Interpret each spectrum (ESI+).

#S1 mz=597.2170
mz 53.0770 intensity 42
mz 97.0278 intensity 84 [C5H5O2+]
mz 127.0385 intensity 60 [C6H7O3+]
mz 167.0702 intensity 466 [C9H11O3+]
mz 181.0492 intensity 1000 [C9H9O4+]
mz 219.0993 intensity 75
mz 233.0812 intensity 623 [C13H13O4+]
mz 239.0636 intensity 62
mz 263.0909 intensity 113 [C14H15O5+]
mz 417.1530 intensity 568 [C22H25O8+]
Identity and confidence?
[M+H]+ of C28H36O14; a weak lead is COc1cc(C(=O)C2COC(c3cc(OC)c(OC4OC(CO)C(O)C(O)C4O)c(OC)c3)C2CO)cc(OC)c1O or something close to it. Observed at 180 s.

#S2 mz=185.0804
mz 84.9598 intensity 172
mz 95.0601 intensity 54
mz 122.0714 intensity 55
mz 125.0595 intensity 487 [C7H9O2+ (C2H4O2 lost)]
mz 153.0545 intensity 1000 [C8H9O3+ (CH4O lost)]
mz 154.0621 intensity 289 [C8H10O3+•]
mz 185.0812 intensity 396 [precursor]
What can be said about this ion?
Tentatively 3,4,5-Trimethoxyphenol, COc1cc(O)cc(OC)c1OC (C9H12O4, [M+H]+). Class: Phenols. Observed at 139 s.
Candidates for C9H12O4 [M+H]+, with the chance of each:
  3,4,5-Trimethoxyphenol, COc1cc(O)cc(OC)c1OC: 0.56
  2,4,5-trimethoxyphenol, COc1cc(OC)c(OC)cc1O: 0.05
  2,4,6-Trimethoxyphenol, COc1cc(OC)c(O)c(OC)c1: 0.04
  not listed: 0.35

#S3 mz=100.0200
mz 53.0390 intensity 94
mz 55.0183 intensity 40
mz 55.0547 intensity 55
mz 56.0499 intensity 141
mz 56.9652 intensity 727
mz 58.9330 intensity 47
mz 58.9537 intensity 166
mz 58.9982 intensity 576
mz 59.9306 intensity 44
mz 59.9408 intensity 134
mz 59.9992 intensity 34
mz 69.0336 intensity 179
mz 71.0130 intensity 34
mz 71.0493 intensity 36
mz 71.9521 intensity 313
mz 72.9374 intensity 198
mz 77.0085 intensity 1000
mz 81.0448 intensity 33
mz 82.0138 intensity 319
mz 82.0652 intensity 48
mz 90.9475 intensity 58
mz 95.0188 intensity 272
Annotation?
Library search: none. No confident formula. Observed at 15 s.

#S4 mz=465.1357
mz 70.0586 intensity 27
mz 151.0296 intensity 22
mz 165.0725 intensity 23
mz 174.8086 intensity 24
mz 185.0417 intensity 128 [C6H10NaO5+]
mz 263.0575 intensity 21
mz 303.0831 intensity 101 [C14H16NaO6+]
mz 305.9659 intensity 22
mz 349.1110 intensity 25 [C12H22NaO10+]
mz 380.8994 intensity 23
mz 465.1364 intensity 1000 [precursor]
Best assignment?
Best ion formula, uncertain: C20H26NaO11+. Observed at 131 s.

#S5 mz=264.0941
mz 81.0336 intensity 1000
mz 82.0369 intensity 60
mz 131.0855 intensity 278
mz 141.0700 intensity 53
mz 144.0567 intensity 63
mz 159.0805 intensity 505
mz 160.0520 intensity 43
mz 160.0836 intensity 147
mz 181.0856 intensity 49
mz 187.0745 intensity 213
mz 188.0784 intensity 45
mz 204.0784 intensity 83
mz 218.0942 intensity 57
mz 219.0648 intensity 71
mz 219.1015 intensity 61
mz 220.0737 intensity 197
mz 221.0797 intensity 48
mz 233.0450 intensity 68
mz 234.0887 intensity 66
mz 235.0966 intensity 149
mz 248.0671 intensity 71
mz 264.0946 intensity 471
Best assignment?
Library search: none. No confident formula. Low-mass fragments fit 81.0336 C5H5O+. Observed at 133 s.

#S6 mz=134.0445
mz 74.0238 intensity 1000 [C2H4NO2+ (C2H4O2 lost)]
mz 74.9377 intensity 62
mz 79.0544 intensity 146
mz 88.0392 intensity 751 [C3H6NO2+ (CH2O2 lost)]
mz 91.0541 intensity 226
mz 92.9480 intensity 35
mz 93.0697 intensity 152
mz 105.0698 intensity 413
mz 106.0729 intensity 30
mz 107.0487 intensity 38
mz 107.0855 intensity 238
mz 115.0546 intensity 31
mz 116.0342 intensity 32
mz 117.0704 intensity 33
mz 134.0452 intensity 37 [precursor]
Identity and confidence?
[M+H]+ of C4H7NO4, probably Aspartic acid, NC(CC(=O)O)C(=O)O. Class: Carboxylic acids and derivatives. Observed at 157 s.
Candidates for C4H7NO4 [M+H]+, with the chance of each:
  Aspartic acid, NC(CC(=O)O)C(=O)O: 0.80
  2-acetyloxy-2-aminoacetic acid, CC(=O)OC(N)C(=O)O: 0.03
  not listed: 0.17

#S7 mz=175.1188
mz 60.0560 intensity 515
mz 69.0338 intensity 60 [C4H5O+]
mz 70.0654 intensity 871 [C4H8N+]
mz 71.0494 intensity 63 [C4H7O+]
mz 72.9373 intensity 59
mz 84.0442 intensity 65 [C4H6NO+ (C2H9N3O lost)]
mz 85.0284 intensity 236 [C4H5O2+ (C2H10N4 lost)]
mz 87.0440 intensity 107 [C4H7O2+ (C2H8N4 lost)]
mz 90.9476 intensity 95
mz 97.0284 intensity 107
mz 98.0598 intensity 72 [C5H8NO+ (CH7N3O lost)]
mz 112.0754 intensity 59
mz 112.0869 intensity 75 [C5H10N3+ (CH5NO2 lost)]
mz 116.0704 intensity 559 [C5H10NO2+ (CH5N3 lost)]
mz 128.1066 intensity 95
mz 130.0973 intensity 243 [C5H12N3O+ (CH3NO lost)]
mz 132.9581 intensity 1000
mz 134.9738 intensity 78
mz 150.9688 intensity 312
mz 158.0933 intensity 88 [C6H12N3O2+ (NH3 lost)]
mz 162.9905 intensity 57
mz 175.1184 intensity 563 [precursor]
What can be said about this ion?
The ion is C6H15N4O2+. This scan alone may not settle the call. Observed at 20 s.

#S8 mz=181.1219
mz 57.0340 intensity 264 [C3H5O+]
mz 65.0388 intensity 144 [C5H5+]
mz 67.0545 intensity 103 [C5H7+]
mz 79.0544 intensity 134 [C6H7+]
mz 85.0286 intensity 138 [C4H5O2+ (C7H12 lost)]
mz 91.0542 intensity 270 [C7H7+ (C4H10O2 lost)]
mz 93.0698 intensity 655 [C7H9+ (C4H8O2 lost)]
mz 95.0488 intensity 109 [C6H7O+ (C5H10O lost)]
mz 97.0648 intensity 91 [C6H9O+ (C5H8O lost)]
mz 107.0857 intensity 486 [C8H11+ (C3H6O2 lost)]
mz 111.0440 intensity 90 [C6H7O2+ (C5H10 lost)]
mz 116.9718 intensity 143
mz 121.0646 intensity 373 [C8H9O+ (C3H8O lost)]
mz 121.1011 intensity 1000 [C9H13+ (C2H4O2 lost)]
mz 125.0596 intensity 100 [C7H9O2+ (C4H8 lost)]
mz 135.0803 intensity 329 [C9H11O+ (C2H6O lost)]
mz 135.1168 intensity 249 [C10H15+ (CH2O2 lost)]
mz 142.0261 intensity 234
mz 149.0600 intensity 271
mz 163.1115 intensity 228 [C11H15O+ (H2O lost)]
mz 171.0654 intensity 131
mz 181.1224 intensity 228 [precursor]
Identity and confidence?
The ion is C11H17O2+. This scan alone may not settle the call. Observed at 161 s.

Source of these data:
Source: Homo sapiens
Acquired on: Q Exactive
Preparation in this study: Stool extracted with ethanol-water (9:1); reverse-phase C18 LC-MS/MS on a Q Exactive, positive electrospray mode, 5 uL injection.
Study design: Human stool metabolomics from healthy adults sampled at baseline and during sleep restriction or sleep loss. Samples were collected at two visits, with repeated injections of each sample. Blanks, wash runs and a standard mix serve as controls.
Sample: extract: ethanol-water (9:1); treatment: sleep restriction/sleep loss; method: C18 reverse phase, positive mode, Q Exactive; time: visit 1; material: stool
Title: ONR Primary - Stool
